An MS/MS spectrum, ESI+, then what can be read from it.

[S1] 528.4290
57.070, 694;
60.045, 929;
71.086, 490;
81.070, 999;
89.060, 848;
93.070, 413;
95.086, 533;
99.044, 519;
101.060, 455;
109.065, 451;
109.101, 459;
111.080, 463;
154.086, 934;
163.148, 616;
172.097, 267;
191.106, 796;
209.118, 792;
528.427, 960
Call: Tentative composition C30H58NO6+. This scan alone may not settle the call. It comes off at 5.5 min.
Assigned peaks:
  528.427 C30H58NO6+ precursor
  209.118 C12H17O3+
  191.106 C12H15O2+
  172.097 C8H14NO3+
  163.148 C12H19+
  154.086 C8H12NO2+
  111.080 C7H11O+
  109.101 C8H13+
  109.065 C7H9O+
  101.060 C5H9O2+
  99.044 C5H7O2+
  95.086 C7H11+
  93.070 C7H9+
  81.070 C6H9+
  71.086 C5H11+
  57.070 C4H9+

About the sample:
Species: Homo sapiens
Instrument: Q Exactive
Study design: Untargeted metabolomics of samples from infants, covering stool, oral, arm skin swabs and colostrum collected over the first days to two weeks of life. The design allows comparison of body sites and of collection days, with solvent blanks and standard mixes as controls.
Extract: ethanol-water (9:1)
Material: arm skin swab
Method: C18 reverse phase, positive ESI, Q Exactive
Time: day 8
